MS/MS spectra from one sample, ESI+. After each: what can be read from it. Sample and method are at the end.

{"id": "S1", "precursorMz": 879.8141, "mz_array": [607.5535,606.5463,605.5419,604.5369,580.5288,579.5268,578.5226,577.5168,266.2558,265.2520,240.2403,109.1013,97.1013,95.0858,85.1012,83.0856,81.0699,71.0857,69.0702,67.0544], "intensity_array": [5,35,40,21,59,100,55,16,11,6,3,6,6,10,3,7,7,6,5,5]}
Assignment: The ion is C54H107N2O6+. Another ion of the same compound would help confirm this.

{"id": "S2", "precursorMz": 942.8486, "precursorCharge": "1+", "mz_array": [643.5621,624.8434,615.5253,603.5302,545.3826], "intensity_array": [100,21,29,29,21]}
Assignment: The ion is C60H112NO6+.

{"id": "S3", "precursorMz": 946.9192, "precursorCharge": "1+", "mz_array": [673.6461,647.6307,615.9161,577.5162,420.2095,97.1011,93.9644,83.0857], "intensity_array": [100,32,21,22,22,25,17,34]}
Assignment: Small ions: 97.1011 C7H13+, 83.0857 C6H11+. Formula: undetermined. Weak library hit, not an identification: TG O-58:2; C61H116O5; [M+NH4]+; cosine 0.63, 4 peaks.

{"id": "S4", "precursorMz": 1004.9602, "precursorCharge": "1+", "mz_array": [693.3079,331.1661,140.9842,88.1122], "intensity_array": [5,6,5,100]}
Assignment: Best ion formula, uncertain: C64H126NO6+. Class: Glycerolipids.

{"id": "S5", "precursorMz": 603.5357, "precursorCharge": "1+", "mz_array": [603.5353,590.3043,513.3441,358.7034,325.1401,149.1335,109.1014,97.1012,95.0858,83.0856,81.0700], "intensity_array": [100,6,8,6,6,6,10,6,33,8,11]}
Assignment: Best ion formula, uncertain: C39H71O4+.
Peak formulas, by exact mass: 81.0700 = C6H9+ | 83.0856 = C6H11+ | 95.0858 = C7H11+ | 97.1012 = C7H13+ | 109.1014 = C8H13+ | 149.1335 = C11H17+ | 603.5353 = C39H71O4+ precursor

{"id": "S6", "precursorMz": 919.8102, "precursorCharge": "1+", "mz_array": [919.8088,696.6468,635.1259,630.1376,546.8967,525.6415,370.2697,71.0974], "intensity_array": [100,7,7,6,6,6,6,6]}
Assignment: Best ion formula, uncertain: C59H108NaO5+. Another ion of the same compound would help confirm this.

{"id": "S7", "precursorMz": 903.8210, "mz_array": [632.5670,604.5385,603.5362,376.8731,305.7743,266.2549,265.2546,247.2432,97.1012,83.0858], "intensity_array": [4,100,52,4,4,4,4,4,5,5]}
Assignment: The ion is C57H108NO6+. The selected precursor is its M+1 isotope peak.

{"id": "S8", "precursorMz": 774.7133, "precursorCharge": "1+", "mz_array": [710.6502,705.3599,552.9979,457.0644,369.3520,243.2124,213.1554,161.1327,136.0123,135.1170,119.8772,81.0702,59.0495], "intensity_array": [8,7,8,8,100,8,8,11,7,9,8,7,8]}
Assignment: Small ions: 161.1327 C12H17+, 135.1170 C10H15+, 81.0702 C6H9+, 59.0495 C3H7O+. Formula: undetermined. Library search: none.

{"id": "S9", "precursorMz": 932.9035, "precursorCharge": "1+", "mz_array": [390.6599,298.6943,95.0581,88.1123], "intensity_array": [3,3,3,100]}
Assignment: Best ion formula, uncertain: C60H118NO5+. Another ion of the same compound would help confirm this.
Peak formulas, by exact mass: 88.1123 = C5H14N+

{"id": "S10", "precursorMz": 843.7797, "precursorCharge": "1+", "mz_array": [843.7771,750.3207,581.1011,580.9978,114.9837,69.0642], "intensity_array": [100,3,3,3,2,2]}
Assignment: Best ion formula, uncertain: C53H104NaO5+. Another ion of the same compound would help confirm this.

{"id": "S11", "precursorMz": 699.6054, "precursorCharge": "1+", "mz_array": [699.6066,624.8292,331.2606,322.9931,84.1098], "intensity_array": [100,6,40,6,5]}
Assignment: Tentatively the lipid CE 20:2 (C47H80O2, [M+Na]+). Another ion of the same compound would help confirm this.
Peak formulas, by exact mass: 331.2606 = C20H36NaO2+ | 699.6066 = C47H80NaO2+ precursor

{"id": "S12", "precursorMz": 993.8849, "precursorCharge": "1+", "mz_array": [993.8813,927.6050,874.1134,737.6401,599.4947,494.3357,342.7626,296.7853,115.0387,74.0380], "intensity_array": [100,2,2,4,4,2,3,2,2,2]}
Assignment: The ion is C63H118NaO6+. Another ion of the same compound would help confirm this.

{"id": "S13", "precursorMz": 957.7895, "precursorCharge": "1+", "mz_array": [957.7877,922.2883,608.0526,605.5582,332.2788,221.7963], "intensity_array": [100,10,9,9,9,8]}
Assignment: The ion is C61H106NaO6+. Another ion of the same compound would help confirm this.

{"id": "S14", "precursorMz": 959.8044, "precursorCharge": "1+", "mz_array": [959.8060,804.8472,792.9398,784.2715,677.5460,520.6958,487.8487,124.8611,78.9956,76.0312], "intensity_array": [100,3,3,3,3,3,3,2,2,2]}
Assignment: The ion is C61H108NaO6+. Another ion of the same compound would help confirm this.

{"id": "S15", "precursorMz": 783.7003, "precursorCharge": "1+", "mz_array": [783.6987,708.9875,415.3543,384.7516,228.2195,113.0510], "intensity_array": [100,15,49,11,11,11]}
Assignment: Tentatively the lipid CE 26:2 (C53H92O2, [M+Na]+). Another ion of the same compound would help confirm this.
Peak formulas, by exact mass: 415.3543 = C26H48NaO2+ | 783.6987 = C53H92NaO2+ precursor

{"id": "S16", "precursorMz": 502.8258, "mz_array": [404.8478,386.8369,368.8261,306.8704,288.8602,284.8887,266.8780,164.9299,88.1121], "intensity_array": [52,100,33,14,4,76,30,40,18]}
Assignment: Likely inorganic or metal-containing ion.

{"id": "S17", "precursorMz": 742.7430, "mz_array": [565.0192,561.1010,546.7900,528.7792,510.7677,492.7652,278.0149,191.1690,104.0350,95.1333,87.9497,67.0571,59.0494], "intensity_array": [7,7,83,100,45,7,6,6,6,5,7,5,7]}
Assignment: Small ions: 104.0350 C3H6NO3+, 59.0494 C3H7O+. Formula: undetermined. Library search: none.

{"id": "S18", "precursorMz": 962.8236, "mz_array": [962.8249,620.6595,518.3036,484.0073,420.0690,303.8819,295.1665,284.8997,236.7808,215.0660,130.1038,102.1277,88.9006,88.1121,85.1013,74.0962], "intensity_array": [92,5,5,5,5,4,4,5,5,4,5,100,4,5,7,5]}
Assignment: Small ions: 102.1277 C6H16N+, 85.1013 C6H13+. Formula: undetermined. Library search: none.

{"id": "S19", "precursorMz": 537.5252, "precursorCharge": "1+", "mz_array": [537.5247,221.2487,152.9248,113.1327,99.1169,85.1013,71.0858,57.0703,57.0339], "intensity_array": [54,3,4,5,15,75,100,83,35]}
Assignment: Best ion formula, uncertain: C35H69O3+.
Peak formulas, by exact mass: 57.0339 = C3H5O+ | 57.0703 = C4H9+ | 71.0858 = C5H11+ | 85.1013 = C6H13+ | 99.1169 = C7H15+ | 113.1327 = C8H17+ | 537.5247 = C35H69O3+ precursor

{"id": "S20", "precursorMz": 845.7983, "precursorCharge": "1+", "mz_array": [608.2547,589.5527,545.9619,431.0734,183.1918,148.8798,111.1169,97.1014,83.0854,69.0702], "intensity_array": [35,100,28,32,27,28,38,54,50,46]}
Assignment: Best ion formula, uncertain: C55H105O5+.

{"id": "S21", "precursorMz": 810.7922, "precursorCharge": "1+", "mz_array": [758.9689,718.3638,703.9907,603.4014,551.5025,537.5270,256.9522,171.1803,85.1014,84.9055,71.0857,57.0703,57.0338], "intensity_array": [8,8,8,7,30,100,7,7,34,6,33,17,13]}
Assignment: Best ion formula, uncertain: C51H104NO5+.
Peak formulas, by exact mass: 57.0338 = C3H5O+ | 57.0703 = C4H9+ | 71.0857 = C5H11+ | 85.1014 = C6H13+ | 537.5270 = C35H69O3+

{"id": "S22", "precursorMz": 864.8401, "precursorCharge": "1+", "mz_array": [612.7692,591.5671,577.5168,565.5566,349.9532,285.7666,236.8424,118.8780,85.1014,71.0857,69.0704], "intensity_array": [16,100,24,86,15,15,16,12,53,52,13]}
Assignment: Small ions: 85.1014 C6H13+, 71.0857 C5H11+, 69.0704 C5H9+. Formula: undetermined. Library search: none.

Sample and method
Source: Homo sapiens
Acquired on: Thermo Q Exactive Orbitrap
Run details: strain: 22Rv1; extract: butanol-methanol 1:1; material: prostate cancer cells; genotype: THEM6 knockout 2 (CRISPR); chromatography: Reversed phase; Acquity CSH C18 (100 x 2.1mm, 1.7um); condition: 22rv1_T6_KO2
Study: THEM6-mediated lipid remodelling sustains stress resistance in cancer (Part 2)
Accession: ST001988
